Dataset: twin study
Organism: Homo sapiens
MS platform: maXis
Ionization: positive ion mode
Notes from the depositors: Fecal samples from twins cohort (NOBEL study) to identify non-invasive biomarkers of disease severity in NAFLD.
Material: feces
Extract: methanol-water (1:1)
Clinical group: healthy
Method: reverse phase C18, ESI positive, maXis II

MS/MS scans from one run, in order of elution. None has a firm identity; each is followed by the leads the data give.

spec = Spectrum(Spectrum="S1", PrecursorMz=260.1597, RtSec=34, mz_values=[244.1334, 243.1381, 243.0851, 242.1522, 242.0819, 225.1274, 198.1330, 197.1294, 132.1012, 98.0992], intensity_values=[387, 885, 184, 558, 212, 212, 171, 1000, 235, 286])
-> The ion is C11H22N3O4+. Much of the strong signal is not assigned to this ion.

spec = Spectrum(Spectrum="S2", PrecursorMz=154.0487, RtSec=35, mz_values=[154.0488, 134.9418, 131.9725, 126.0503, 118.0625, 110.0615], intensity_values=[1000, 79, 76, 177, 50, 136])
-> Best ion formula, uncertain: C7H8NO3+. A better scan would help confirm this.

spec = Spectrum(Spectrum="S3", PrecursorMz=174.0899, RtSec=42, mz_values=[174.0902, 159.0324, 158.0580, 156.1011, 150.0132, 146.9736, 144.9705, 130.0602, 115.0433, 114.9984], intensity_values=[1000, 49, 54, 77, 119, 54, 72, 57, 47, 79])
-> Best ion formula, uncertain: C11H12NO+. A better scan would help confirm this.

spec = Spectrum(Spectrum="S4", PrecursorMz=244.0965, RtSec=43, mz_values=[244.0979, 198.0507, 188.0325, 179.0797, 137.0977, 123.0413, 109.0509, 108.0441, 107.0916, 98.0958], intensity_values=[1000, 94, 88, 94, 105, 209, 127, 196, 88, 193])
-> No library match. No formula scored well. Neutral losses: C4H8 to 188.0325.

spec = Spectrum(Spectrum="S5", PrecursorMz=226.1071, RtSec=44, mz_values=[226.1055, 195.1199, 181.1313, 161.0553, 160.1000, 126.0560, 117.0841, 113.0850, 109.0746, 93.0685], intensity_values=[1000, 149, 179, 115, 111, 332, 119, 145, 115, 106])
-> Best ion formula, uncertain: C11H16NO4+.

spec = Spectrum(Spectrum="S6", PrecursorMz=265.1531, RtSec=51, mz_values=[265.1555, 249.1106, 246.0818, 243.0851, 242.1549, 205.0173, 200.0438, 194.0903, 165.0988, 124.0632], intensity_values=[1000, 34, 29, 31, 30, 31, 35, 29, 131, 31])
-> Best ion formula, uncertain: C14H21N2O3+. A better scan would help confirm this.

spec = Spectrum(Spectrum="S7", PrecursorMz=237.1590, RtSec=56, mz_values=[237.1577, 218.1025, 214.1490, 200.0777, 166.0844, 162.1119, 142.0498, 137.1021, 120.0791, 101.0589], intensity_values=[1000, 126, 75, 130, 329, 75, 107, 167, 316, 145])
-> Best ion formula, uncertain: C13H21N2O2+.

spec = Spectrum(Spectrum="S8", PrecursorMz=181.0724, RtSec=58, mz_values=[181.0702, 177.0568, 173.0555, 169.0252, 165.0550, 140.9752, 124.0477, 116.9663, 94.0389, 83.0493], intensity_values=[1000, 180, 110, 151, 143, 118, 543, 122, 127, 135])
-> Best ion formula, uncertain: C7H9N4O2+. A better scan would help confirm this. Much of the strong signal is not assigned to this ion.

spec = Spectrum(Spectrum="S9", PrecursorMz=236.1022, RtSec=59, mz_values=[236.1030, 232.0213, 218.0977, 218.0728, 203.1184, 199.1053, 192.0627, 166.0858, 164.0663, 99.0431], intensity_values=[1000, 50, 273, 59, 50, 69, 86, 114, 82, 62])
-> Best ion formula, uncertain: C11H14N3O3+. A better scan would help confirm this.

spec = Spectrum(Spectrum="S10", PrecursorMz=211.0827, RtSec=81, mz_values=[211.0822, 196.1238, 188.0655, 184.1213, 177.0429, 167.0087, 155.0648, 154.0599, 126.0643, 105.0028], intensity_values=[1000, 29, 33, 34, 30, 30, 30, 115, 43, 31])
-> Tentatively 1,3,7-trimethyluric acid, Cn1c(=O)c2c(nc(O)n2C)n(C)c1=O (C8H10N4O3, [M+H]+).

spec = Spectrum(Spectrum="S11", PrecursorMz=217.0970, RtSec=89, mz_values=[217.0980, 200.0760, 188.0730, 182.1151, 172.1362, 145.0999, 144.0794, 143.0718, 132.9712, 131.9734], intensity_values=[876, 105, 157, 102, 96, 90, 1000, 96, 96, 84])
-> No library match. Ranked ion formulas (unconfirmed): C12H13N2O2+ (score 0.20, explains 25%). Low-mass fragments fit 145.0999 C11H13+.

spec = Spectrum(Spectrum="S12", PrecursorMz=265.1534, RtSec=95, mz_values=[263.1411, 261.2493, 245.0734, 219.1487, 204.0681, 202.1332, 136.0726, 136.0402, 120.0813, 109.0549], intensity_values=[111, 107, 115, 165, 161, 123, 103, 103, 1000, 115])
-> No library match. Ranked ion formulas (unconfirmed): C14H21N2O3+ (score 0.39, explains 33%). Low-mass fragments fit 120.0813 C8H10N+. Possible markers: 120.0813 (phenylalanine immonium).

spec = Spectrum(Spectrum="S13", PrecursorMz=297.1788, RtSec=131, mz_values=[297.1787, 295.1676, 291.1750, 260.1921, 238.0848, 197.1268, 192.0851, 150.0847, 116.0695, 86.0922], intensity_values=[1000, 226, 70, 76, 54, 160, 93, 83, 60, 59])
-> Best ion formula, uncertain: C15H25N2O4+. A better scan would help confirm this.

spec = Spectrum(Spectrum="S14", PrecursorMz=255.0974, RtSec=136, mz_values=[255.0950, 253.1467, 240.0702, 239.0741, 238.0708, 237.0866, 236.1143, 220.0547, 138.0162, 124.8836], intensity_values=[176, 66, 50, 137, 1000, 378, 76, 58, 63, 57], ann=["C11H15N2O5+ precursor", "", "", "", "C11H12NO5+ (NH3 lost)", "C11H13N2O4+ (H2O lost)", "", "", "", ""])
-> The ion is C11H15N2O5+. A better scan would help confirm this. Estimated probability 0.96.

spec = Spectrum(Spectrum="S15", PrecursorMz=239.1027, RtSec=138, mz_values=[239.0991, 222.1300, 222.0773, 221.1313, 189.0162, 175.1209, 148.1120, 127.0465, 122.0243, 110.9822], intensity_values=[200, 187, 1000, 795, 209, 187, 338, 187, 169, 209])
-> Best ion formula, uncertain: C11H15N2O4+. Much of the strong signal is not assigned to this ion.
